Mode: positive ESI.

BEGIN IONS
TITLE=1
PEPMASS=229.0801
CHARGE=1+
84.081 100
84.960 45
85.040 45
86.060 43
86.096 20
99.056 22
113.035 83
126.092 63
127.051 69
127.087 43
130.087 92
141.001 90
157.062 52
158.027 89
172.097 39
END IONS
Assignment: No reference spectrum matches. No formula scored well. Small ions: 130.087 C6H12NO2+, 127.087 C6H11N2O+, 99.056 C4H7N2O+, 86.096 C5H12N+, 86.060 C4H8NO+, 85.040 C3H5N2O+, 84.081 C5H10N+. Often a marker: 86.096 (leucine or isoleucine immonium), 84.081 (lysine or pipecolate immonium); isomers are possible. Elutes at 325 s.

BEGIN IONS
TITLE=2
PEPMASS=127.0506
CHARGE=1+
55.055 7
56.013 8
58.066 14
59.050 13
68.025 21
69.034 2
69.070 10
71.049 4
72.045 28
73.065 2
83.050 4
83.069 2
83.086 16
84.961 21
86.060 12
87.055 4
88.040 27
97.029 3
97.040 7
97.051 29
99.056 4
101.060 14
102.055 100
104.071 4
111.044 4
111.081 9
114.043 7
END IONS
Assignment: Best ion formula, uncertain: C5H7N2O2+. This ion alone may not settle the call. Much of the strong signal is not assigned to this ion. Elutes at 326 s.

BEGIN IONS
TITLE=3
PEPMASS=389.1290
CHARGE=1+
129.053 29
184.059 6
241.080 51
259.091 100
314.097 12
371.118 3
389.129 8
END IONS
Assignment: Tentatively CCOC(=O)NNC(=O)OCCOCCOC(=O)NNC(=O)OCC (C12H22N4O9, [M+Na]+). Likely class: Carboxylic acids and derivatives. (p = 0.57). Elutes at 272 s.
Candidates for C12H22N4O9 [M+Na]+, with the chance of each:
  CCOC(=O)NNC(=O)OCCOCCOC(=O)NNC(=O)OCC 57%
  something else 43%
Peak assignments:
  129.053 C4H10NaO3+
  184.059 C6H11NNaO4+
  241.080 C8H14N2NaO5+
  259.091 C8H16N2NaO6+
  314.097 C10H17N3NaO7+
  389.129 C12H22N4NaO9+ precursor

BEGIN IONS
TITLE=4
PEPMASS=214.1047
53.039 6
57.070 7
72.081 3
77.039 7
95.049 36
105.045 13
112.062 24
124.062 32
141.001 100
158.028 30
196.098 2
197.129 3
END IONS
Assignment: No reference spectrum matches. No formula scored well. Small ions: 57.070 C4H9+. Elutes at 316 s.

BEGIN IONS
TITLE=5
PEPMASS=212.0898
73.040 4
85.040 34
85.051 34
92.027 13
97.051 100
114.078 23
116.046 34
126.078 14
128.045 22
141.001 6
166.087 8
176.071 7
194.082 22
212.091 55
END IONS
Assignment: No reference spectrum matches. No formula scored well. Small ions: 97.051 C3H5N4+. Elutes at 303 s.

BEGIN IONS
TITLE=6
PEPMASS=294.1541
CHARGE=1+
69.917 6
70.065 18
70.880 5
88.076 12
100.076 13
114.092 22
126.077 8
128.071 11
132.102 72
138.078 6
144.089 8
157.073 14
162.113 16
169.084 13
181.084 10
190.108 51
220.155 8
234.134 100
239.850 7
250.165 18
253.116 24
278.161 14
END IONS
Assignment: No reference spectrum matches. No formula scored well. Precursor loses CO2 to 250.165, C5H8O4 to 162.113. Small ions: 162.113 C7H16NO3+, 138.078 C5H8N5+, 132.102 C6H14NO2+, 128.071 C6H10NO2+, 114.092 C6H12NO+, 100.076 C5H10NO+, 88.076 C4H10NO+, 70.065 C4H8N+. Often a marker: 70.065 (proline immonium); isomers are possible. Elutes at 268 s.

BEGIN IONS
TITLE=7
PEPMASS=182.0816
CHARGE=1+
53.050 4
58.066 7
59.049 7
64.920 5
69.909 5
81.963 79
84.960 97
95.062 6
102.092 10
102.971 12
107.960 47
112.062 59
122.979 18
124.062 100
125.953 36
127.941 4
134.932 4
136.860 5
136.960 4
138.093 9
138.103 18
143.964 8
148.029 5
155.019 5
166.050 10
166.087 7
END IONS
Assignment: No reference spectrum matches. No formula scored well. Small ions: 166.087 C9H12NO2+, 102.092 C5H12NO+, 59.049 C3H7O+, 58.066 C3H8N+. Elutes at 326 s.

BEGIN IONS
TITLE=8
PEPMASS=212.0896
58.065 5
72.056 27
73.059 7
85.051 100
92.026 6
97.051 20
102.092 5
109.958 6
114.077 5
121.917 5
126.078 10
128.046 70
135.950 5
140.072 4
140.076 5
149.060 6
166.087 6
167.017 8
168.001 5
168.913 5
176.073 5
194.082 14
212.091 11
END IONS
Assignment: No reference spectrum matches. No formula scored well. Small ions: 97.051 C3H5N4+, 72.056 C2H6N3+, 58.065 C3H8N+. Elutes at 330 s.

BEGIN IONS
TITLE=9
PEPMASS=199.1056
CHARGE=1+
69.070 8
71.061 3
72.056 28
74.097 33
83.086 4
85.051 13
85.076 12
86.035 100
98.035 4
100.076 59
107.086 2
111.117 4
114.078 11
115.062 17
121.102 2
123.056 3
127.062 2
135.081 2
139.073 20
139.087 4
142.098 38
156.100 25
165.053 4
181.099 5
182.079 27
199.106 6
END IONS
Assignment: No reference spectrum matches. No formula scored well. Precursor loses NH3 to 182.079, HNCO to 156.100. Small ions: 142.098 C6H12N3O+, 100.076 C5H10NO+, 85.076 C4H9N2+, 74.097 C4H12N+, 69.070 C5H9+. Elutes at 310 s.

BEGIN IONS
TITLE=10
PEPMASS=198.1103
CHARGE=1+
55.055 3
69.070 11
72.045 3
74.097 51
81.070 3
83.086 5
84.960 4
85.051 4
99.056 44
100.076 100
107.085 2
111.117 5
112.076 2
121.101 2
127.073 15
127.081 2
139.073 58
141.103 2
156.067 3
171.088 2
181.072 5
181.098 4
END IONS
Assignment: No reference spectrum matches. No formula scored well. Small ions: 100.076 C5H10NO+, 83.086 C6H11+, 74.097 C4H12N+, 69.070 C5H9+. Elutes at 270 s.

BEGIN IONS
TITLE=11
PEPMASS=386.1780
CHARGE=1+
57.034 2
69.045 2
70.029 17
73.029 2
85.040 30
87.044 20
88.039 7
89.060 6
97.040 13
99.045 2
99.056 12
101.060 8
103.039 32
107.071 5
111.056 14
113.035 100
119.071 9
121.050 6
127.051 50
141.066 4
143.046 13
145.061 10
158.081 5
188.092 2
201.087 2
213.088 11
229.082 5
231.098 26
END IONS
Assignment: Best ion formula, uncertain: C13H28N3O10+. (p = 0.55). Elutes at 277 s.
Peak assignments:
  70.029 C3H4NO+
  85.040 C3H5N2O+
  87.044 C4H7O2+
  88.039 C3H6NO2+
  89.060 C4H9O2+
  97.040 C4H5N2O+
  99.056 C4H7N2O+
  101.060 C5H9O2+
  103.039 C4H7O3+
  107.071 C4H11O3+
  111.056 C5H7N2O+
  113.035 C4H5N2O2+
  119.071 C5H11O3+
  121.050 C4H9O4+
  127.051 C5H7N2O2+
  141.066 C6H9N2O2+
  143.046 C5H7N2O3+
  145.061 C5H9N2O3+
  158.081 C7H12NO3+

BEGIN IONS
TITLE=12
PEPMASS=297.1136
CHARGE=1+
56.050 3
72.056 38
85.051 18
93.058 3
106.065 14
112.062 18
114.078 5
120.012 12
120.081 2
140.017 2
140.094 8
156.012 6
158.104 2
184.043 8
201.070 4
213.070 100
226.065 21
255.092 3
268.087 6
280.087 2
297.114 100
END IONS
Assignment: Likely formula C11H16N6O2S ([M+H]+, ion C11H17N6O2S+). (p = 0.88). Elutes at 304 s.
Candidates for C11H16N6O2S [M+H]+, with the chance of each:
  NC1=NCN(CCS(=O)(=O)Nc2ccccc2)C(N)=N1 (in silico) 11%
  something else 89%
Peak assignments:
  106.065 C7H8N+
  120.012 C3H6NO2S+
  140.094 C5H10N5+
  156.012 C6H6NO2S+
  184.043 C8H10NO2S+
  213.070 C9H13N2O2S+
  226.065 C9H12N3O2S+
  268.087 C10H14N5O2S+
  297.114 C11H17N6O2S+ precursor

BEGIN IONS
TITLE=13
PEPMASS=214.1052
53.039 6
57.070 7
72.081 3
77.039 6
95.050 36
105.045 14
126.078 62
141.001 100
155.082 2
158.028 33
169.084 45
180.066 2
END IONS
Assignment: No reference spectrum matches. No formula scored well. Precursor loses CH3NO to 169.084. Small ions: 105.045 C6H5N2+, 57.070 C4H9+. Elutes at 248 s.

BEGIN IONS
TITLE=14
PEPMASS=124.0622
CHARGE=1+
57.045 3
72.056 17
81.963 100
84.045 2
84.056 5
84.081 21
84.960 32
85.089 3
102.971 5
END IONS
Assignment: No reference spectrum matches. No formula scored well. Elutes at 305 s.

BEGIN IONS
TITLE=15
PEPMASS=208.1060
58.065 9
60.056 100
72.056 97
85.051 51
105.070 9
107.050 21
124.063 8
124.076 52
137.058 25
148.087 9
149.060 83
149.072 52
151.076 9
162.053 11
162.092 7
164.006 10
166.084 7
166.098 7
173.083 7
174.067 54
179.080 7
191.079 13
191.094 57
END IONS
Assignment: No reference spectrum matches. No formula scored well. Precursor loses NH3 to 191.079. Small ions: 166.098 C8H12N3O+, 124.076 C7H10NO+, 72.056 C2H6N3+, 58.065 C3H8N+. Elutes at 303 s.

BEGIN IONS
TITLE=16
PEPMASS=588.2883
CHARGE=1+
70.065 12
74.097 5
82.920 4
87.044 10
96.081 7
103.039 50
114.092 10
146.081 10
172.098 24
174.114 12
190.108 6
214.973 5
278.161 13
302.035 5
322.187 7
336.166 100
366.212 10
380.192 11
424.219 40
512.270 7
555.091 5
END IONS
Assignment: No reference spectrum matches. No formula scored well. Small ions: 146.081 C6H12NO3+, 114.092 C6H12NO+, 103.039 C4H7O3+, 96.081 C6H10N+, 87.044 C4H7O2+, 70.065 C4H8N+. Elutes at 345 s.

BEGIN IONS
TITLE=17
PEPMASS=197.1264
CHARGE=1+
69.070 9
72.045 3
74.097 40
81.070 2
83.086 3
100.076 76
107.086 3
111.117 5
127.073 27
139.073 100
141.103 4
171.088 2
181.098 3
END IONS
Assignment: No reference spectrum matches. No formula scored well. Small ions: 100.076 C5H10NO+, 74.097 C4H12N+, 69.070 C5H9+. Elutes at 265 s.

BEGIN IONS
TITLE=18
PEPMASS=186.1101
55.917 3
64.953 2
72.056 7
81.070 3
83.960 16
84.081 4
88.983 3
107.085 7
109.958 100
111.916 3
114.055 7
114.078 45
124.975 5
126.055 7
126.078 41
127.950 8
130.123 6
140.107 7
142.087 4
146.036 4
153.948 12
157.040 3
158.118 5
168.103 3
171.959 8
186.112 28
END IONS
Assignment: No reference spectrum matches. No formula scored well. Small ions: 130.123 C7H16NO+, 126.055 C6H8NO2+, 114.055 C5H8NO2+. Elutes at 334 s.

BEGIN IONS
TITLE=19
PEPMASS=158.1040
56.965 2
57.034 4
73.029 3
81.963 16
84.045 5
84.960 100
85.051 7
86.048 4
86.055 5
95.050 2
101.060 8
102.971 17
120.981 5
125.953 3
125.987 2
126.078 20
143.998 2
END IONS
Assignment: Best ion formula, uncertain: C5H12N5O+. A better scan would help confirm this. Much of the strong signal is not assigned to this ion. Elutes at 251 s.

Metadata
Mass spectrometer: Q Exactive
Preparation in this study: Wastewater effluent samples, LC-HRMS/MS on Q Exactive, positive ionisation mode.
Method: positive mode LC-MS/MS Q Exactive
Material: wastewater effluent
Dataset: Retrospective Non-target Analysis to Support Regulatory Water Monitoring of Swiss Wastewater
